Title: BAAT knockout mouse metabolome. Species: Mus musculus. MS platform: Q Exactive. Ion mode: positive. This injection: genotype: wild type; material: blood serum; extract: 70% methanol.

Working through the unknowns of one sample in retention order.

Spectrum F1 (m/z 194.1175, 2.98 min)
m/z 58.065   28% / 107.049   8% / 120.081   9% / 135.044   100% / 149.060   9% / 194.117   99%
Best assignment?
[M]+ of C11H16NO2; best candidate, uncertain: (4-carboxyphenyl)methyl-trimethylazanium, C[N+](C)(C)Cc1ccc(C(=O)O)cc1.
Ranked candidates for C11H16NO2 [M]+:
  (4-carboxyphenyl)methyl-trimethylazanium, C[N+](C)(C)Cc1ccc(C(=O)O)cc1, p=57%
  (3-carboxyphenyl)methyl-trimethylazanium, C[N+](C)(C)Cc1cccc(C(=O)O)c1, p=6%
  other, p=37%
Annotated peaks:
  194.117 C11H16NO2+ precursor
  149.060 C9H9O2+
  135.044 C8H7O2+
  120.081 C8H10N+
  107.049 C7H7O+
  58.065 C3H8N+

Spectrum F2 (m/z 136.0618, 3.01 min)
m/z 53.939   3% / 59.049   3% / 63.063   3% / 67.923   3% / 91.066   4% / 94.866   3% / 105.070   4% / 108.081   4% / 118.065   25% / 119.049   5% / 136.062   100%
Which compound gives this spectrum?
Best ion formula, uncertain: C5H6N5+.

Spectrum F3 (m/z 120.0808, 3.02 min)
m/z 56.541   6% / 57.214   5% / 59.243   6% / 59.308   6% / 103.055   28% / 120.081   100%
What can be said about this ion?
Composition C8H10N+; not identified further. This scan alone may not settle the call.
Annotated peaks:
  120.081 C8H10N+ precursor
  103.055 C8H7+

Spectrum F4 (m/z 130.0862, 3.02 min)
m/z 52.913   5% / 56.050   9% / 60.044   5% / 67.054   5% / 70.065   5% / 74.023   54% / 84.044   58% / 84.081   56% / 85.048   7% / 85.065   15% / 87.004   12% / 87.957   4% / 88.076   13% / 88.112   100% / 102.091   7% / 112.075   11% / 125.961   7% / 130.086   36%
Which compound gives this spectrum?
Composition C6H12NO2+; not identified further. Likely class: Carboxylic acids and derivatives.
Ranked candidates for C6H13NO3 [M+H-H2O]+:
  Hydroxyisoleucine, CC(O)C(C)C(N)C(=O)O, p=10%
  2-amino-4-hydroxyhexanoic acid, CCC(O)CC(N)C(=O)O, p=5%
  other, p=85%
Annotated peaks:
  130.086 C6H12NO2+ precursor
  112.075 C6H10NO+
  102.091 C5H12NO+
  88.076 C4H10NO+
  85.065 C5H9O+
  84.081 C5H10N+
  84.044 C4H6NO+
  74.023 C2H4NO2+
  70.065 C4H8N+
  67.054 C5H7+
  60.044 C2H6NO+
  56.050 C3H6N+

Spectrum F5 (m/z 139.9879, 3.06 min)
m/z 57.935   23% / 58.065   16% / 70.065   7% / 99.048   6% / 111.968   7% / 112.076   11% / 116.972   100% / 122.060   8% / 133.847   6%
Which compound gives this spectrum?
Reads as inorganic or metal-containing ion. This scan alone may not settle the call.

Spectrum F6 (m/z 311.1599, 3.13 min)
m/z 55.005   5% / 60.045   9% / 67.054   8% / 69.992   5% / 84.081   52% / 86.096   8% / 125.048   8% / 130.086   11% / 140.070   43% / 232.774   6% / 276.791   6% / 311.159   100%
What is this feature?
C15H23N2O5+; most likely C15H22N2O5 as [M+H]+. No structure assigned. Likely class: Carboxylic acids and derivatives.
Annotated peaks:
  311.159 C15H23N2O5+ precursor
  140.070 C7H10NO2+
  130.086 C6H12NO2+
  125.048 C6H7NO2+•
  86.096 C5H12N+
  84.081 C5H10N+
  69.992 C2NO2+
  67.054 C5H7+
  60.045 C2H6NO+

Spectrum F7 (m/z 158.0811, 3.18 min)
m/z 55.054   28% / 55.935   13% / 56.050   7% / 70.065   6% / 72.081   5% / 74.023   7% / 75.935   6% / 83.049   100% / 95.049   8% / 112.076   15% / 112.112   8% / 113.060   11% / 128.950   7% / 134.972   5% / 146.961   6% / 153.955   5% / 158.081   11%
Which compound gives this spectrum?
C7H12NO3+; most likely C7H11NO3 as [M+H]+. No structure assigned.
Ranked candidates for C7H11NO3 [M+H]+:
  CC(C)=CC(=O)NCC(=O)O, p=6%
  Tiglylglycine, CC=C(C)C(=O)NCC(=O)O, p=4%
  other, p=90%
Annotated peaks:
  158.081 C7H12NO3+ precursor
  113.060 C6H9O2+
  112.076 C6H10NO+
  95.049 C6H7O+
  83.049 C5H7O+
  74.023 C2H4NO2+
  72.081 C4H10N+
  70.065 C4H8N+
  56.050 C3H6N+
  55.054 C4H7+

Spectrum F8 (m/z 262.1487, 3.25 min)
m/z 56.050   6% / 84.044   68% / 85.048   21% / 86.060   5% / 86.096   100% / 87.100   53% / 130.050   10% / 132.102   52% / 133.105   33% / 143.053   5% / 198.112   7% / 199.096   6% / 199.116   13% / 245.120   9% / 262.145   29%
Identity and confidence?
Best ion formula, uncertain: C11H21N2O5+. The selected precursor is its M+1 isotope peak.

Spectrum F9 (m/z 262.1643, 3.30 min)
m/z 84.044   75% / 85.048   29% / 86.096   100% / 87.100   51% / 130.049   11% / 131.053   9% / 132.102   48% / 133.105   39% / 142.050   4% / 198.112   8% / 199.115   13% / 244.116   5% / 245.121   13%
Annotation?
C12H24NO5+; most likely C12H23NO5 as [M+H]+. No structure assigned. Likely class: Carboxylic acids and derivatives.
Annotated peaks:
  198.112 C10H16NO3+
  142.050 C6H8NO3+
  132.102 C6H14NO2+
  130.049 C5H8NO3+
  86.096 C5H12N+
  84.044 C4H6NO+

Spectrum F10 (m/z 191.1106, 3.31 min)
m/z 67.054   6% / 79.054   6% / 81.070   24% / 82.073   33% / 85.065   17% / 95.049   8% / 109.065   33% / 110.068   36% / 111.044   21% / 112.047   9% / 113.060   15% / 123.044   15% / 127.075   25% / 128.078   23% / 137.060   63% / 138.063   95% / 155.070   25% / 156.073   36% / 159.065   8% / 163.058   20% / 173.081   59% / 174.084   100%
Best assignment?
Composition C8H16NO4+; not identified further. The selected precursor is its M+1 isotope peak.

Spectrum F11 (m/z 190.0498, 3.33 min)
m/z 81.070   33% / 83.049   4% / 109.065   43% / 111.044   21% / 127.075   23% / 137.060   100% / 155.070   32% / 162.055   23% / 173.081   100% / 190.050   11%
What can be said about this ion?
Composition C10H8NO3+; not identified further. Some main peaks are unassigned, so the spectrum may be mixed.

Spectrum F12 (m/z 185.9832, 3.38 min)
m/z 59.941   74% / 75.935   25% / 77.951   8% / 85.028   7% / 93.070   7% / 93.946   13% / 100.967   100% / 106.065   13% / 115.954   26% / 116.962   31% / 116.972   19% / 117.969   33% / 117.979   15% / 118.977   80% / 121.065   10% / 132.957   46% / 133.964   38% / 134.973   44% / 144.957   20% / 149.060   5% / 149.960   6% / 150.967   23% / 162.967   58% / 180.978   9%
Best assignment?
Reads as inorganic or metal-containing ion.

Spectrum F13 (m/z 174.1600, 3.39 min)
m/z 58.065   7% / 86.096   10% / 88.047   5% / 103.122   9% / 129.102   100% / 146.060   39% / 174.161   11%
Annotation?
Composition C8H20N3O+; not identified further. This scan alone may not settle the call.
Ranked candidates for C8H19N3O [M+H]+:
  1-[3-(dimethylamino)propyl]-3-ethylurea, CCNC(=O)NCCCN(C)C, p=27%
  3-[3-(dimethylamino)propyl]-1,1-dimethylurea, CN(C)CCCNC(=O)N(C)C, p=3%
  other, p=70%
Annotated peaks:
  174.161 C8H20N3O+ precursor
  129.102 C6H13N2O+
  103.122 C5H15N2+
  86.096 C5H12N+
  58.065 C3H8N+

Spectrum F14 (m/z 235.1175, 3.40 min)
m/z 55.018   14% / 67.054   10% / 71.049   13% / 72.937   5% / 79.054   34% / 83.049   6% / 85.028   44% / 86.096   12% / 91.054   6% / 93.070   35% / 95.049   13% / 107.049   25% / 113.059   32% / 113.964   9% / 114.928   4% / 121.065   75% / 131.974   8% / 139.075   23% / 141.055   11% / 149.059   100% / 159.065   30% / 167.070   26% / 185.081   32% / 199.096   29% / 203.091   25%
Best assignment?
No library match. Formula: undetermined. Losses from the precursor: CH4O to 203.091, 2 H2O to 199.096. By mass alone: 159.065 C7H11O4+, 113.059 C6H9O2+, 86.096 C5H12N+, 85.028 C4H5O2+, 83.049 C5H7O+, 71.049 C4H7O+, 67.054 C5H7+, 55.018 C3H3O+.

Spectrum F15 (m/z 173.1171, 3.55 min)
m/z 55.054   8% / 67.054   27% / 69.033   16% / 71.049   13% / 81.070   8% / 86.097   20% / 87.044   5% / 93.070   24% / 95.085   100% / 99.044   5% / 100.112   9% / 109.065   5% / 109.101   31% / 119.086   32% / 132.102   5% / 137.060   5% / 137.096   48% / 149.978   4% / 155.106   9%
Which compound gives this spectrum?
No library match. Formula: undetermined. Losses from the precursor: 2 H2O to 137.096, 3 H2O to 119.086, CH2O2 + H2O to 109.101. By mass alone: 155.106 C9H15O2+, 109.101 C8H13+, 100.112 C6H14N+, 99.044 C5H7O2+, 95.085 C7H11+, 87.044 C4H7O2+, 81.070 C6H9+, 71.049 C4H7O+, 69.033 C4H5O+, 67.054 C5H7+, 55.054 C4H7+.

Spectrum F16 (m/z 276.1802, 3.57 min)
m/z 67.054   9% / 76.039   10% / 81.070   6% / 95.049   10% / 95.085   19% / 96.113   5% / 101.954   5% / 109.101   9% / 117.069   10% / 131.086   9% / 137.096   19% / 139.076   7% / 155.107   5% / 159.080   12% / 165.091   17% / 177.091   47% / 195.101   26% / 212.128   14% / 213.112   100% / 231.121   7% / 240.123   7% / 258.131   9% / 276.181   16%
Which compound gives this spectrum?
Best ion formula, uncertain: C13H26NO5+.
Annotated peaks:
  276.181 C13H26NO5+ precursor
  213.112 C11H17O4+
  212.128 C11H18NO3+
  195.101 C11H15O3+
  177.091 C11H13O2+
  165.091 C10H13O2+
  159.080 C11H11O+
  155.107 C9H15O2+
  139.076 C8H11O2+
  137.096 C9H13O+
  131.086 C10H11+
  117.069 C9H9+
  109.101 C8H13+
  95.085 C7H11+
  95.049 C6H7O+
  81.070 C6H9+
  76.039 C2H6NO2+
  67.054 C5H7+
